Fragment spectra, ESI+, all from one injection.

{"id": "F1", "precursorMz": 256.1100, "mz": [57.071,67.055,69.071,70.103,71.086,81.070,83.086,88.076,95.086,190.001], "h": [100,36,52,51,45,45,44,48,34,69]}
Ion formula probably C13H19ClNO2+. (p = 0.58). Elutes at 473 s.
Peaks:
- 57.071 C4H9+
- 67.055 C5H7+
- 69.071 C5H9+
- 71.086 C5H11+
- 81.070 C6H9+
- 83.086 C6H11+
- 88.076 C4H10NO+
- 95.086 C7H11+

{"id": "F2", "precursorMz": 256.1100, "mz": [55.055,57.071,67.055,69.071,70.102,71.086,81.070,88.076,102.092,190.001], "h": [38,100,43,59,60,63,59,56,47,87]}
C13H19ClNO2+; most likely C13H18ClNO2 as [M+H]+. No structure assigned. This scan alone may not settle the call. (p = 0.77). Elutes at 473 s.
Peaks:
- 55.055 C4H7+
- 57.071 C4H9+
- 67.055 C5H7+
- 69.071 C5H9+
- 71.086 C5H11+
- 81.070 C6H9+
- 88.076 C4H10NO+
- 102.092 C5H12NO+

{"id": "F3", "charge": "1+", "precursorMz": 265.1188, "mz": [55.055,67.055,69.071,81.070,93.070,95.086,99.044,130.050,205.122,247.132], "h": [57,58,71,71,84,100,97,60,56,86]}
[M+H]+ of C13H16N2O4, probably Phenylacetylglutamine, NC(=O)CCC(NC(=O)Cc1ccccc1)C(=O)O. This scan alone may not settle the call. (p = 0.73). Elutes at 473 s.
Candidates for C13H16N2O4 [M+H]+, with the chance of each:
- Phenylacetylglutamine, NC(=O)CCC(NC(=O)Cc1ccccc1)C(=O)O (73%)
- something else (27%)
Peaks:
- 55.055 C4H7+
- 67.055 C5H7+
- 69.071 C5H9+
- 81.070 C6H9+
- 93.070 C7H9+ (*Cc1ccccc1)
- 95.086 C7H11+
- 99.044 C5H7O2+
- 130.050 C5H8NO3+ (*C(CCC(N)=O)C(=O)O)

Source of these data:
Source given for the study: chemicals
Instrument: Q Exactive Plus
Material: phenylacetyl L-glutamine
Time: 45 min
Setting: Glass surface
Dose: 100 uM
Title: Swabbing Project Massive Documents data
Keywords: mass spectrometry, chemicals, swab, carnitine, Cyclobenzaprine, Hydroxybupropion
